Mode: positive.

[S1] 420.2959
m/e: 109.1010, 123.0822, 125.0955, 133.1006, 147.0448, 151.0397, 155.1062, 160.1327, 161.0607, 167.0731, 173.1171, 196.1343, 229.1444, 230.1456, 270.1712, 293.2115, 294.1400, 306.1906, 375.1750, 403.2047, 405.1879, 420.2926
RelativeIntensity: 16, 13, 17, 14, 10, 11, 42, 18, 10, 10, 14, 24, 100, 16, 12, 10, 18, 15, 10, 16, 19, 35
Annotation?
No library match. No confident formula. Fragments with one fitting formula: 109.1010 C8H13+. Observed at 271 s.

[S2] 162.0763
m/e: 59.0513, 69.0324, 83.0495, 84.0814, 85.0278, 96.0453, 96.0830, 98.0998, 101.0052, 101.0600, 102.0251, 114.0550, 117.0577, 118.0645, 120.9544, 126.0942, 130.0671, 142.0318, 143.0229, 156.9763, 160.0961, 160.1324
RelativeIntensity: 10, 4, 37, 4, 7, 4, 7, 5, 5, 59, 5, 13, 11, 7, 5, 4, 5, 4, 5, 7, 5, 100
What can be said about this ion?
C6H12NO4+; most likely C6H11NO4 as [M+H]+. No structure assigned. Observed at 15 s.

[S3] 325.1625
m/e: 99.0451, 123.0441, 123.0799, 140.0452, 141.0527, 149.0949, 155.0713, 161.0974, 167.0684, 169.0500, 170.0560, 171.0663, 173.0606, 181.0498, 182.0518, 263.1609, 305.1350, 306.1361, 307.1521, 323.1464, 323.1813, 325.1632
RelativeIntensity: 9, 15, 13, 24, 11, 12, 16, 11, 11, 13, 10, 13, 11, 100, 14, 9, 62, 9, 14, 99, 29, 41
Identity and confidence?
Best ion formula, uncertain: C15H26NaO6+. Another ion of the same compound would help confirm this. Observed at 232 s.

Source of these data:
Source: Homo sapiens
MS platform: maXis
Study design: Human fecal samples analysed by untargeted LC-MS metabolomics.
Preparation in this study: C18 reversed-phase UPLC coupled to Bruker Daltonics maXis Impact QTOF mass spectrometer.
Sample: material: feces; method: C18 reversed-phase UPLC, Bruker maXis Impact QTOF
Dataset: ONR - Human- QTOF
